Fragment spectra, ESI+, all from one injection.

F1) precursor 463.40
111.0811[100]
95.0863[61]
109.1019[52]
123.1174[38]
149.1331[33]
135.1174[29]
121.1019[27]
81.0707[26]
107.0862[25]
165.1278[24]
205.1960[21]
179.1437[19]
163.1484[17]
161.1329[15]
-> Low-mass fragments fit 165.1278 C11H17O+, 163.1484 C12H19+, 111.0811 C7H11O+, 109.1019 C8H13+, 107.0862 C8H11+, 95.0863 C7H11+, 81.0707 C6H9+. No formula scored well. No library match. Retention time: 510 s.

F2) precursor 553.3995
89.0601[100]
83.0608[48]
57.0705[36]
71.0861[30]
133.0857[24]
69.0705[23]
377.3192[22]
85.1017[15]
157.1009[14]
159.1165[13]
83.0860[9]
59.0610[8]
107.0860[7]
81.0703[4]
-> Low-mass fragments fit 157.1009 C12H13+, 107.0860 C8H11+, 89.0601 C4H9O2+, 85.1017 C6H13+, 83.0860 C6H11+, 83.0608 C4H7N2+, 71.0861 C5H11+, 69.0705 C5H9+, 59.0610 C2H7N2+, 57.0705 C4H9+. Possible markers: 89.0601 (polyethylene glycol unit). No formula scored well. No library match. Retention time: 522 s.

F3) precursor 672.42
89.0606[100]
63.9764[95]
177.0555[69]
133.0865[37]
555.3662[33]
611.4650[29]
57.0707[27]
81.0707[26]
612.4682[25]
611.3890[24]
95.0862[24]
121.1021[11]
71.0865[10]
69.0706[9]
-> Low-mass fragments fit 95.0862 C7H11+, 89.0606 C4H9O2+, 81.0707 C6H9+, 69.0706 C5H9+. Possible markers: 89.0606 (polyethylene glycol unit). No formula scored well. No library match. Retention time: 505 s.

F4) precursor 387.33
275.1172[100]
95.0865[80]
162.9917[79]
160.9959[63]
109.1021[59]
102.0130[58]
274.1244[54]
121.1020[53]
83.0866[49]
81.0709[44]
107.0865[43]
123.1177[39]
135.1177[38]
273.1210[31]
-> Low-mass fragments fit 109.1021 C8H13+. No formula scored well. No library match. Retention time: 508 s.

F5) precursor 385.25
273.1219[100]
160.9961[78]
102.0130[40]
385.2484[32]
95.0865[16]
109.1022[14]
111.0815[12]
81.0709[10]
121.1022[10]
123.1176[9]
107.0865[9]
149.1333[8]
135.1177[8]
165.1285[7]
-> No formula scored well. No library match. Retention time: 507 s.

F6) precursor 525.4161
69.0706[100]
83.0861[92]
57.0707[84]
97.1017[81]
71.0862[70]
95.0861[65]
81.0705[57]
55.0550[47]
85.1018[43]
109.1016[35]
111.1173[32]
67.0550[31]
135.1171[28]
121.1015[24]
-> Low-mass fragments fit 111.1173 C8H15+, 109.1016 C8H13+, 97.1017 C7H13+, 95.0861 C7H11+, 85.1018 C6H13+, 83.0861 C6H11+, 81.0705 C6H9+, 71.0862 C5H11+, 69.0706 C5H9+, 67.0550 C5H7+, 57.0707 C4H9+, 55.0550 C4H7+. No formula scored well. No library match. Retention time: 523 s.

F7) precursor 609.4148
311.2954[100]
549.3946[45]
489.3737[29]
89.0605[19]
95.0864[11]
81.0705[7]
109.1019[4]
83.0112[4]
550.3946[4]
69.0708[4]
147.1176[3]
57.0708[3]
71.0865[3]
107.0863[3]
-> Low-mass fragments fit 89.0605 C4H9O2+, 81.0705 C6H9+. Possible markers: 89.0605 (polyethylene glycol unit). No formula scored well. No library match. Retention time: 510 s.

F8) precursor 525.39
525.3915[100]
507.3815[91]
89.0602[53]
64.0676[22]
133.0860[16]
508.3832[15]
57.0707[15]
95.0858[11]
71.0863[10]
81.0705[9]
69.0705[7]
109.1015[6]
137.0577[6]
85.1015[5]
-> Low-mass fragments fit 109.1015 C8H13+, 95.0858 C7H11+, 89.0602 C4H9O2+, 85.1015 C6H13+, 81.0705 C6H9+, 71.0863 C5H11+, 69.0705 C5H9+, 57.0707 C4H9+. Possible markers: 89.0602 (polyethylene glycol unit). No formula scored well. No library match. Retention time: 529 s.

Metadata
Species: Euphorbiaceae
MS platform: Q-Exactive Plus
Preparation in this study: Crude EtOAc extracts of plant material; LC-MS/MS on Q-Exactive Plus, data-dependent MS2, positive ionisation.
Material: plant crude extract
Method: Q-Exactive Plus, ddMS2, positive mode
Setting: New Caledonia
Extract: ethyl acetate
Project: New Caledonian Euphorbiaceae part2
